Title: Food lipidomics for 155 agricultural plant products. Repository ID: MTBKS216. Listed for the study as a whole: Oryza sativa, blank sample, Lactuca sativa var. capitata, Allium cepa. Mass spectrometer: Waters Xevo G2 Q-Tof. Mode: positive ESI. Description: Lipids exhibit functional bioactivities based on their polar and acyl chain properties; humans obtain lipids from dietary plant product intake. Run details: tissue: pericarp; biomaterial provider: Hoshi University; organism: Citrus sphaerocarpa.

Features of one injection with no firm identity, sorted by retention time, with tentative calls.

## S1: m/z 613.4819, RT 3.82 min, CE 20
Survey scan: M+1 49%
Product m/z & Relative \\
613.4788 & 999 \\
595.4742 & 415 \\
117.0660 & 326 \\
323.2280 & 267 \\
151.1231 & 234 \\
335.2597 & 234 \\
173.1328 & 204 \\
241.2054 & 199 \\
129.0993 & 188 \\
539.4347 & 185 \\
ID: Ion formula C39H65O5+; adduct and structure open. This scan alone may not settle the call. Some main peaks are unassigned, so the spectrum may be mixed.

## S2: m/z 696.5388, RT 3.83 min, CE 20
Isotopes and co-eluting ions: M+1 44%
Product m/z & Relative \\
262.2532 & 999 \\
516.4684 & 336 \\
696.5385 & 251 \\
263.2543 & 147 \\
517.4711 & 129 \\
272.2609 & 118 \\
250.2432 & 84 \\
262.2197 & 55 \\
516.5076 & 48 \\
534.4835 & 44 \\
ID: Ion formula C40H74NO8+; adduct and structure open. (p = 1.00).
Peak assignments: 262.2532: C18H32N+; 516.4684: C38H60+•; 696.5385: precursor

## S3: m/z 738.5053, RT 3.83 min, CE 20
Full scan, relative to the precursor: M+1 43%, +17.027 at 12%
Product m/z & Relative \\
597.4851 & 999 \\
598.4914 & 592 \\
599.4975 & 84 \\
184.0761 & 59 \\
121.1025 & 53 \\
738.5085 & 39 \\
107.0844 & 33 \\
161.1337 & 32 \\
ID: Ion formula C41H73NO8P+; adduct and structure open.

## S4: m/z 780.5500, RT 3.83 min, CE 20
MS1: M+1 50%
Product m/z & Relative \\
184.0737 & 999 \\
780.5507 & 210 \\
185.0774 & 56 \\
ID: Likely formula C44H78NO8P ([M+H]+, ion C44H79NO8P+). Class: Glycerophospholipids. This scan alone may not settle the call. (p = 0.88).
Peak assignments: 184.0737: C5H15NO4P+; 780.5507: precursor

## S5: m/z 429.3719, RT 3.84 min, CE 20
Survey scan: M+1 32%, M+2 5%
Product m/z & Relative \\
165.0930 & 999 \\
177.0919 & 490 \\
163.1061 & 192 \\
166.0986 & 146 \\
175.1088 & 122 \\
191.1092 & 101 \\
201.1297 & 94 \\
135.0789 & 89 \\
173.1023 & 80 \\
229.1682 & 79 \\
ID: Ion formula C29H49O2+; adduct and structure open. Some main peaks are unassigned, so the spectrum may be mixed.

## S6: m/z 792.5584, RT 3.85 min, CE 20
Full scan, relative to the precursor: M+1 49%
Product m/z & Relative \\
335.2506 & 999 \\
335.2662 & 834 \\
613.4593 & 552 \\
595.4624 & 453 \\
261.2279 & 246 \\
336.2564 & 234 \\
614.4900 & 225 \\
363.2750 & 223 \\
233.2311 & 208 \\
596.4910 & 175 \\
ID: Tentative composition C45H78NO10+. (p = 0.55).
Peak assignments: 363.2750: C19H39O6+; 596.4910: C35H66NO6+; 613.4593: C42H61O3+

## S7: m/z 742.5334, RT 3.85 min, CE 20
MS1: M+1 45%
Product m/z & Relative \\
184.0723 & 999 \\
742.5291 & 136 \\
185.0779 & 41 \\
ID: Likely formula C41H76NO8P ([M+H]+, ion C41H77NO8P+). (p = 0.81).
Peak assignments: 184.0723: C5H15NO4P+

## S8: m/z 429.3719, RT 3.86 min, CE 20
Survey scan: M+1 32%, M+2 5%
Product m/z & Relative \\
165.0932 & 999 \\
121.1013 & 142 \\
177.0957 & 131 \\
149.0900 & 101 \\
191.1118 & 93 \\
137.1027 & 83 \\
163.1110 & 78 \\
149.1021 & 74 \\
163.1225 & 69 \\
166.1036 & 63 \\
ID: Ion formula C29H49O2+; adduct and structure open. Some main peaks are unassigned, so the spectrum may be mixed.

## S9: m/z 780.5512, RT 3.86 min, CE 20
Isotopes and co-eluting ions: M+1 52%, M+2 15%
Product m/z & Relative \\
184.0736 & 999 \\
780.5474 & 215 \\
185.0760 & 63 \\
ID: Likely the lipid PC 36:5 (C44H78NO8P, [M+H]+). This scan alone may not settle the call. (p = 0.85).
Peak assignments: 184.0736: C5H15NO4P+; 780.5474: precursor

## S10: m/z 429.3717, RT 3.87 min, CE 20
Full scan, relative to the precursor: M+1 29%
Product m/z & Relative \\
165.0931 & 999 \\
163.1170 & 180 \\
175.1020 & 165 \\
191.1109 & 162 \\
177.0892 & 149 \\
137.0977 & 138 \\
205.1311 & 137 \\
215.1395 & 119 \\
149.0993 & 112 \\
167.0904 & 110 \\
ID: Ion formula C29H49O2+; adduct and structure open. Some main peaks are unassigned, so the spectrum may be mixed.

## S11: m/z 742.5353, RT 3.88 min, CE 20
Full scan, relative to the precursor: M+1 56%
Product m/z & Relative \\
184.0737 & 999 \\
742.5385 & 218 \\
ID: Tentative composition C41H77NO8P+. Class: Glycerophospholipids. (p = 0.80).
Peak assignments: 184.0737: C5H15NO4P+; 742.5385: precursor

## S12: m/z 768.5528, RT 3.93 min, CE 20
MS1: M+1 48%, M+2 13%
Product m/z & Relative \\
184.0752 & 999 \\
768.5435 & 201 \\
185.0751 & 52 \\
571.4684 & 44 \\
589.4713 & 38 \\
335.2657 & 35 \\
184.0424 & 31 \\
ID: Tentative composition C43H79NO8P+.
Peak assignments: 184.0752: C12H10NO+; 571.4684: C37H63O4+

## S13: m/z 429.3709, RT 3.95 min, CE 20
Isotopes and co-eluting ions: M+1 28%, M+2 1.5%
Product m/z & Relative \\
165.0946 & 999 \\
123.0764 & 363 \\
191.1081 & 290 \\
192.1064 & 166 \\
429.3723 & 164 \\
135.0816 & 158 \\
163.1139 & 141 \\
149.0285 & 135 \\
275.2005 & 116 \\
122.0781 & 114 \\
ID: Tentative composition C29H49O2+. Some main peaks are unassigned, so the spectrum may be mixed.

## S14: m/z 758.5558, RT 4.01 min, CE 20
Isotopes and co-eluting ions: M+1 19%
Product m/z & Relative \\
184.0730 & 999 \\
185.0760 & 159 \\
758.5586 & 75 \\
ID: Likely the lipid PC 34:3 (C42H78NO8P, [M+H]+). What was isolated is the M+2 isotope of that ion. (p = 0.82)

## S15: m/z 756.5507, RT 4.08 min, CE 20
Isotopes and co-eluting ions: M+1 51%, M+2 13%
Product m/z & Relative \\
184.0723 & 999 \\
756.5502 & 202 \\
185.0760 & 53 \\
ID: Likely formula C42H78NO8P ([M+H]+, ion C42H79NO8P+). Class: Glycerophospholipids. (p = 0.85).
Peak assignments: 184.0723: C5H15NO4P+; 756.5502: precursor

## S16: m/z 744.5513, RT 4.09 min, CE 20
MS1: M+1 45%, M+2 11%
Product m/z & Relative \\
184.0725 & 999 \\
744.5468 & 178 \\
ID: Tentative composition C41H79NO8P+. (p = 0.88).
Peak assignments: 184.0725: C5H15NO4P+; 744.5468: precursor

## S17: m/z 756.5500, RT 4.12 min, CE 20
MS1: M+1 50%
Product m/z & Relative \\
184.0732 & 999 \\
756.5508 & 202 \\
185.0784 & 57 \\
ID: Likely formula C42H78NO8P ([M+H]+, ion C42H79NO8P+). Class: Glycerophospholipids. (p = 0.81).
Peak assignments: 184.0732: C5H15NO4P+; 756.5508: precursor

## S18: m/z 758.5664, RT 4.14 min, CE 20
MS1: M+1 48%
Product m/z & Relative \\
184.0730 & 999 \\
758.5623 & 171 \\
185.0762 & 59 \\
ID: A weak lead: PC 34:2, C42H80NO8P, [M+H]+. (p = 0.54).
Peak assignments: 184.0730: C5H15NO4P+; 758.5623: precursor

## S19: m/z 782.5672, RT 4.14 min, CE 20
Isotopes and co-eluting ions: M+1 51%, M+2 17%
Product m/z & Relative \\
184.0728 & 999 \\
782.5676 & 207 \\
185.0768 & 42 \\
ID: Likely formula C44H80NO8P ([M+H]+, ion C44H81NO8P+). Class: Glycerophospholipids. (p = 0.81).
Peak assignments: 184.0728: C5H15NO4P+; 782.5676: precursor

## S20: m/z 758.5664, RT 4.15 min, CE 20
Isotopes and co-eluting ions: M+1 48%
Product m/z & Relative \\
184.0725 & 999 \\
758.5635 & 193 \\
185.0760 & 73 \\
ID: A weak lead: PC 34:2, C42H80NO8P, [M+H]+. (p = 0.54).
Peak assignments: 184.0725: C5H15NO4P+; 758.5635: precursor

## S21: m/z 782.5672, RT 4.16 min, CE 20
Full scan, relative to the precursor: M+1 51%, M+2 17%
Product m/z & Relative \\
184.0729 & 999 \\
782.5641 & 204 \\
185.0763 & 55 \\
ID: Likely formula C44H80NO8P ([M+H]+, ion C44H81NO8P+). Class: Glycerophospholipids. (p = 0.81).
Peak assignments: 184.0729: C5H15NO4P+; 782.5641: precursor

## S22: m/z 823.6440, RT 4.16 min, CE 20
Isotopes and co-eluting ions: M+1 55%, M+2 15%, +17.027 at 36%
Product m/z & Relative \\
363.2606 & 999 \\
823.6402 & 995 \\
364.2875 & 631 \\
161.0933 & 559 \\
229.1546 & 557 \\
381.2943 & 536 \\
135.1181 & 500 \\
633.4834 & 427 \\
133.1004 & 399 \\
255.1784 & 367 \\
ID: Unassigned.

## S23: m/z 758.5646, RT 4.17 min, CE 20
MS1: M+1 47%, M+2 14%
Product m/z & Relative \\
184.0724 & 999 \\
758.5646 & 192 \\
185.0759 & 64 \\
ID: A weak lead: PC 34:2, C42H80NO8P, [M+H]+. (p = 0.54).
Peak assignments: 184.0724: C5H15NO4P+; 758.5646: precursor

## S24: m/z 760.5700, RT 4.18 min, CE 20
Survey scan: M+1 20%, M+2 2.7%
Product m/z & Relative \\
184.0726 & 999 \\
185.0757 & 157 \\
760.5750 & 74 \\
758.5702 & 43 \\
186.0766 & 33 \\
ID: Likely the lipid PC 34:2 (C42H80NO8P, [M+H]+). What was isolated is the M+2 isotope of that ion. (p = 0.75)

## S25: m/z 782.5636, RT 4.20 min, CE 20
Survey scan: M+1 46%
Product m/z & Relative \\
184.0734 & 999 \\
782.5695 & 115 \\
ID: Likely formula C44H80NO8P ([M+H]+, ion C44H81NO8P+). (p = 0.81).
Peak assignments: 184.0734: C5H15NO4P+; 782.5695: precursor

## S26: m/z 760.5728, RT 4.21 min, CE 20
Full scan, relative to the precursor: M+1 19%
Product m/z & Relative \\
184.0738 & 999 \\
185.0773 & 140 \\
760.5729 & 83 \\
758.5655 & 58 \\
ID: Likely the lipid PC 34:2 (C42H80NO8P, [M+H]+). What was isolated is the M+2 isotope of that ion. (p = 0.76)

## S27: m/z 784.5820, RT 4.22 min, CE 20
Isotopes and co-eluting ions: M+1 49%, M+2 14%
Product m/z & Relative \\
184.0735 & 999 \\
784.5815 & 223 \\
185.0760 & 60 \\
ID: Likely formula C44H82NO8P ([M+H]+, ion C44H83NO8P+). (p = 0.83).
Peak assignments: 184.0735: C5H15NO4P+; 784.5815: precursor

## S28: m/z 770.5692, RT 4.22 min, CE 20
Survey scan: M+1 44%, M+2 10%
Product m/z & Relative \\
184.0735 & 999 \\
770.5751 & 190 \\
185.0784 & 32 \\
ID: Likely formula C43H80NO8P ([M+H]+, ion C43H81NO8P+). Class: Glycerophospholipids. (p = 0.81).
Peak assignments: 184.0735: C5H15NO4P+; 770.5751: precursor

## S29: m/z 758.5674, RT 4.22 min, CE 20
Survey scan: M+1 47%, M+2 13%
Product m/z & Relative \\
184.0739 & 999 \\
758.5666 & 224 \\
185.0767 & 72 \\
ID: A weak lead: PC 34:2, C42H80NO8P, [M+H]+. (p = 0.54).
Peak assignments: 184.0739: C5H15NO4P+; 758.5666: precursor

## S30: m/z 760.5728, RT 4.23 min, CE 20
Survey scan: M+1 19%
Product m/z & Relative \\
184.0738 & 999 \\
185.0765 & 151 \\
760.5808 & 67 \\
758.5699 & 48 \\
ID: Likely the lipid PC 34:2 (C42H80NO8P, [M+H]+). What was isolated is the M+2 isotope of that ion. (p = 0.86)
